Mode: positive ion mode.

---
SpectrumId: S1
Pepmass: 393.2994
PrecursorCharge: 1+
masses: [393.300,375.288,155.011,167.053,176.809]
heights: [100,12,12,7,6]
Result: Tentative composition C24H41O4+. A better scan would help confirm this. Observed at 430 s.

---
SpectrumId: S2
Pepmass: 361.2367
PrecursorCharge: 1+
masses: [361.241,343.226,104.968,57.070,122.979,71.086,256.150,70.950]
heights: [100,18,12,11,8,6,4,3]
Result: Neutral losses: H2O to 343.226. Low-mass fragments fit 71.086 C5H11+. Observed at 390 s.

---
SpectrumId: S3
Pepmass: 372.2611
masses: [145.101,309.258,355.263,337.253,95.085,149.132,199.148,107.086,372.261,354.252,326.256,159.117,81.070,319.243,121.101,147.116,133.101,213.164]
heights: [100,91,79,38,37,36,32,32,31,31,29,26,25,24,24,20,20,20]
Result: Neutral losses: CH2O2 to 326.256. Low-mass fragments fit 159.117 C12H15+, 149.132 C11H17+, 145.101 C11H13+, 133.101 C10H13+, 121.101 C9H13+, 107.086 C8H11+, 95.085 C7H11+, 81.070 C6H9+. Observed at 325 s.

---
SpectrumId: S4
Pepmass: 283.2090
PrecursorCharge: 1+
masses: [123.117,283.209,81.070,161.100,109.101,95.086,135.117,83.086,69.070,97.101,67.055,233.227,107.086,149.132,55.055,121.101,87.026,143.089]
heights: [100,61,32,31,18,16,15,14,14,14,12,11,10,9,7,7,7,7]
annotation: ["C9H15+","precursor","C6H9+","C8H17OS+","C8H13+","C7H11+","C10H15+","C6H11+","C5H9+","C7H13+","C5H7+","C17H29+","C8H11+","C11H17+","C4H7+","C9H13+","C4H7S+","C8H15S+"]
Result: Tentative composition C17H31OS+. Confidence 0.61. Observed at 409 s.

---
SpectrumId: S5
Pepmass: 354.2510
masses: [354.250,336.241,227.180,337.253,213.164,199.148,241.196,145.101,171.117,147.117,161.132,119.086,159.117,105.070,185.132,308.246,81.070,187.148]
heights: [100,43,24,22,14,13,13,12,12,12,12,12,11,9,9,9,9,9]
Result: Tentative composition C24H33O2+. What was isolated is the M+1 isotope of that ion. Confidence 0.85. Observed at 335 s.

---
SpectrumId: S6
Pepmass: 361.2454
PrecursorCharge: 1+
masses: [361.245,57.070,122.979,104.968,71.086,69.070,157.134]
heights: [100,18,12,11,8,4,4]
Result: Low-mass fragments fit 157.134 C8H17N2O+, 71.086 C5H11+, 69.070 C5H9+. Observed at 413 s.

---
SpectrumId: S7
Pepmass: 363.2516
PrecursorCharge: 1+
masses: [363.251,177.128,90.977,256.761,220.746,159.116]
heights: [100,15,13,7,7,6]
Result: Tentative composition C22H35O4+. A better scan would help confirm this. Observed at 354 s.

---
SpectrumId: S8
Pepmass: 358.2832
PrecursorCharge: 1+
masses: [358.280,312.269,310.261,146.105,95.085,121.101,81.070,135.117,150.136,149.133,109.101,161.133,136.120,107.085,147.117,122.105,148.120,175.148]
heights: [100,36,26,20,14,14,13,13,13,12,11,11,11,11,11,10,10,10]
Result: Low-mass fragments fit 149.133 C11H17+, 147.117 C11H15+, 135.117 C10H15+, 121.101 C9H13+, 109.101 C8H13+, 107.085 C8H11+, 95.085 C7H11+, 81.070 C6H9+. Observed at 327 s.

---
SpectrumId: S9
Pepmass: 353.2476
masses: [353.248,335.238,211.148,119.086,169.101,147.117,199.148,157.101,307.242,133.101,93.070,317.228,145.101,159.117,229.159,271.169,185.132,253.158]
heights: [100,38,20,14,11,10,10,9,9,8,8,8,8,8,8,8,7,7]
annotation: ["precursor","C24H31O+","C16H19+","C9H11+","C13H13+","C11H15+","C15H19+","C12H13+","C23H31+","C10H13+","C7H9+",null,"C11H13+","C12H15+","C16H21O+","C18H23O2+","C14H17+","C18H21O+"]
Result: Likely formula C24H36O4 ([M+H-2H2O]+, ion C24H33O2+). Confidence 0.80. Observed at 336 s.
Ranked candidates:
  3,12-Diketocholanic acid, CC(CCC(=O)O)C1CCC2C3CCC4CC(=O)CCC4(C)C3CC(=O)C12C as [M+H-2H2O]+: 46%
  3-Oxo-5beta-chola-8(14),11-dien-24-oic Acid, CC(CCC(=O)O)C1CCC2=C3CCC4CC(=O)CCC4(C)C3C=CC21C as [M+H-H2O]+: 6%
  7,12-Dioxo-5beta-cholan-24-oic acid, CC(CCC(=O)O)C1CCC2C3C(=O)CC4CCCCC4(C)C3CC(=O)C12C as [M+H-2H2O]+: 3%
  not listed: 45%

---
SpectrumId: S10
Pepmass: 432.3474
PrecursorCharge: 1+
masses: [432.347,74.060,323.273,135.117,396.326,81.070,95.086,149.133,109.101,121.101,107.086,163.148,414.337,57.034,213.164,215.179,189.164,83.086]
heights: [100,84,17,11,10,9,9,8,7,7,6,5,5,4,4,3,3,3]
annotation: ["precursor","C3H8NO+","C24H35+","C10H15+","C27H42NO+","C6H9+","C7H11+","C11H17+","C8H13+","C9H13+","C8H11+","C12H19+","C27H44NO2+","C3H5O+","C16H21+","C16H23+","C14H21+","C6H11+"]
Result: [M+H]+ of C27H45NO3; a weak lead is CC(=O)CNC(=O)CCC(C)C1CCC2C3CCC4CC(O)CCC4(C)C3CCC12C or something close to it. Confidence 0.50. Observed at 408 s.
Ranked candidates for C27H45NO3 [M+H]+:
  CC(=O)CNC(=O)CCC(C)C1CCC2C3CCC4CC(O)CCC4(C)C3CCC12C: 10%
  CCC(=O)NC1CCC2(C)C(CCC3C2CCC2(C)C(C(C)CCC(=O)O)CCC32)C1 (in silico): 8%
  not listed: 82%

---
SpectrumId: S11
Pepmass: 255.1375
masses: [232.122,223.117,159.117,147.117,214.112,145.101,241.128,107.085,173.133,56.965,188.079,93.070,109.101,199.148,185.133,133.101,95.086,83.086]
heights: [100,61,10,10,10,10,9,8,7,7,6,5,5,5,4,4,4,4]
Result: Low-mass fragments fit 173.133 C13H17+, 159.117 C12H15+, 147.117 C11H15+, 145.101 C11H13+, 107.085 C8H11+. Observed at 335 s.

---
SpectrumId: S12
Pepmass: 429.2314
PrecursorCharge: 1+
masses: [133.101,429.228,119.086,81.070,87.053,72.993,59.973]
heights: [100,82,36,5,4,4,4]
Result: Low-mass fragments fit 133.101 C10H13+, 119.086 C9H11+. Observed at 350 s.

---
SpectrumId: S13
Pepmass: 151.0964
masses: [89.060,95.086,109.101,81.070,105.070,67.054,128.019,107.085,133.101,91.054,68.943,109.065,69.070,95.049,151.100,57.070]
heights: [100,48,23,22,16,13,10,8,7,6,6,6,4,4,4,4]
annotation: ["C4H9O2+",null,null,null,null,"C5H7+",null,null,null,null,null,null,"C5H9+",null,null,null]
Result: [M+H]+ of C6H14O4; a weak lead is Triethylene glycol, OCCOCCOCCO or something close to it. Likely class: Organooxygen compounds. Confidence 0.52. Observed at 371 s.
Ranked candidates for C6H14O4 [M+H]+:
  Triethylene glycol, OCCOCCOCCO: 45%
  not listed: 55%

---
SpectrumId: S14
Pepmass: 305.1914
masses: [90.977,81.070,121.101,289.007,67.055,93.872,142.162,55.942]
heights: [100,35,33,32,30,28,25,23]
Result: Low-mass fragments fit 121.101 C9H13+, 81.070 C6H9+, 67.055 C5H7+. Observed at 411 s.

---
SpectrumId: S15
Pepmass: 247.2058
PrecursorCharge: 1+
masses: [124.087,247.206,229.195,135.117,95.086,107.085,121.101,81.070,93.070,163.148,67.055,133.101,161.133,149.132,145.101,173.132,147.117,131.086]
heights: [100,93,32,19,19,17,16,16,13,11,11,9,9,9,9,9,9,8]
annotation: [null,"precursor","C17H25+","C10H15+","C7H11+","C8H11+","C9H13+","C6H9+","C7H9+","C12H19+","C5H7+","C10H13+","C12H17+","C11H17+","C11H13+","C13H17+","C11H15+","C10H11+"]
Result: The ion is C17H27O+. Confidence 1.00. Observed at 422 s.

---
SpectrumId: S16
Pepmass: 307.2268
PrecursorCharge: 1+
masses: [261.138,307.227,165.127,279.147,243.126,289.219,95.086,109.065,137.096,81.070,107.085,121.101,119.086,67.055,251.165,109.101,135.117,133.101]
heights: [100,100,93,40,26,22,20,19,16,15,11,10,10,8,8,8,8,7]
annotation: [null,"precursor","C11H17O+",null,null,null,"C7H11+","C7H9O+","C9H13O+","C6H9+","C8H11+","C9H13+","C9H11+","C5H7+","C15H23O3+","C8H13+","C10H15+","C10H13+"]
Result: The ion is C19H31O3+. Confidence 0.99. Observed at 369 s.
Ranked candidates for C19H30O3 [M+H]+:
  Oxandrolone, CC12COC(=O)CC1CCC1C2CCC2(C)C1CCC2(C)O: 10%
  not listed: 90%

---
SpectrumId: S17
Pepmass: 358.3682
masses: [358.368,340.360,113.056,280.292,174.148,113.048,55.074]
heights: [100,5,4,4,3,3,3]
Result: The ion is C22H48NO2+. A better scan would help confirm this. Observed at 435 s.

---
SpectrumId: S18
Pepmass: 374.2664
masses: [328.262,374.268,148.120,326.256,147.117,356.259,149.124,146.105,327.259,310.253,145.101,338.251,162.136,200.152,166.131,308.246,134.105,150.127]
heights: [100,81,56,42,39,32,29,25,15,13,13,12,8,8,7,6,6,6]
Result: Neutral losses: CH2O2 to 328.262. Low-mass fragments fit 147.117 C11H15+, 145.101 C11H13+. Observed at 332 s.

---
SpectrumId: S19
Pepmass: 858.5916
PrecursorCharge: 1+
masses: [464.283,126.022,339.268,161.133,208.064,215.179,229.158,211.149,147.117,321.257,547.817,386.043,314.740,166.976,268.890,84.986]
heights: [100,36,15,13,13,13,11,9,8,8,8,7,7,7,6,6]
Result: Low-mass fragments fit 161.133 C12H17+, 147.117 C11H15+. Observed at 410 s.

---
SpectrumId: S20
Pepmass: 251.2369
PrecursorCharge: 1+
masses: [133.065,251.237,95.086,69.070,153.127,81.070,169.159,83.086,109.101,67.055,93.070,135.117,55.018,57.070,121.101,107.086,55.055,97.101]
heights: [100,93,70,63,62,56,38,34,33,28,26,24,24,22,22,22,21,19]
annotation: [null,"precursor","C7H11+","C5H9+","C10H17O+","C6H9+","C11H21O+","C6H11+","C8H13+","C5H7+","C7H9+","C10H15+","C3H3O+","C4H9+","C9H13+","C8H11+","C4H7+","C7H13+"]
Result: Likely formula C17H30O ([M+H]+, ion C17H31O+). Likely class: Organooxygen compounds. Confidence 0.82. Observed at 381 s.
Ranked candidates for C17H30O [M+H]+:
  CCCCCCCCC(=O)C=CC1CCCCC1 (in silico): 11%
  not listed: 89%

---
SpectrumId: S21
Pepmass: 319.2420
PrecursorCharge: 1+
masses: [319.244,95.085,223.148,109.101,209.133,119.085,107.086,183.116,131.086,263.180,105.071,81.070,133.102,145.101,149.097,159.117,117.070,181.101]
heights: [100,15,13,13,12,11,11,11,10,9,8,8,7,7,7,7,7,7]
annotation: ["precursor","C7H11+","C17H19+","C8H13+","C16H17+","C9H11+","C8H11+","C14H15+","C10H11+","C20H23+","C8H9+","C6H9+","C10H13+","C11H13+",null,"C12H15+","C9H9+","C14H13+"]
Result: Tentative composition C24H31+. Confidence 0.77. Observed at 316 s.

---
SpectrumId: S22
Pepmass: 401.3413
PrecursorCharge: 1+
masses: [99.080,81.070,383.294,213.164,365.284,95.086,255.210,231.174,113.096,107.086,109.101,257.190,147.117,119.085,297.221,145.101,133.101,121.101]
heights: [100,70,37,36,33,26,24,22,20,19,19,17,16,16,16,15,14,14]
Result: Low-mass fragments fit 147.117 C11H15+, 145.101 C11H13+, 133.101 C10H13+, 121.101 C9H13+, 119.085 C9H11+, 113.096 C7H13O+, 109.101 C8H13+, 107.086 C8H11+, 99.080 C6H11O+, 95.086 C7H11+, 81.070 C6H9+. Observed at 320 s.

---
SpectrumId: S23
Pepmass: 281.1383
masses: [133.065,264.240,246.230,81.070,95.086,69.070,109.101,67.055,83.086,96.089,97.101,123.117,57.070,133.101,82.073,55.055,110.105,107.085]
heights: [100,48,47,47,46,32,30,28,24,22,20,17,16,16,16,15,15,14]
annotation: ["C9H9O+",null,null,"C6H9+","C7H11+","C5H9+","C8H13+","C5H7+","C6H11+",null,"C7H13+","C9H15+","C4H9+","C10H13+",null,"C4H7+",null,"C8H11+"]
Result: Likely formula C15H20O5 ([M+H]+, ion C15H21O5+). Confidence 0.82. Observed at 369 s.

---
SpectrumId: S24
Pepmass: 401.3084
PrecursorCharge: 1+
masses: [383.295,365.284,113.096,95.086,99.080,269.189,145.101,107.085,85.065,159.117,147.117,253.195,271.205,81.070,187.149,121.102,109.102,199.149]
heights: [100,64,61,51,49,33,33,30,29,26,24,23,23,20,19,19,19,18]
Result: Low-mass fragments fit 159.117 C12H15+, 147.117 C11H15+, 145.101 C11H13+, 121.102 C9H13+, 113.096 C7H13O+, 109.102 C8H13+, 107.085 C8H11+, 99.080 C6H11O+, 95.086 C7H11+, 85.065 C5H9O+, 81.070 C6H9+. Observed at 380 s.

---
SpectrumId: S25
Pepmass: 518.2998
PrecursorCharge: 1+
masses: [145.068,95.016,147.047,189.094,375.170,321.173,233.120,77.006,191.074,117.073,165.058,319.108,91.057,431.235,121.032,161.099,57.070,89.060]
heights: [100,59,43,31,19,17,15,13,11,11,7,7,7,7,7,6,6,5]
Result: Low-mass fragments fit 89.060 C4H9O2+, 57.070 C4H9+. Observed at 439 s.

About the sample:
Source given for the study: environmental samples
Instrument: Q Exactive
Preparation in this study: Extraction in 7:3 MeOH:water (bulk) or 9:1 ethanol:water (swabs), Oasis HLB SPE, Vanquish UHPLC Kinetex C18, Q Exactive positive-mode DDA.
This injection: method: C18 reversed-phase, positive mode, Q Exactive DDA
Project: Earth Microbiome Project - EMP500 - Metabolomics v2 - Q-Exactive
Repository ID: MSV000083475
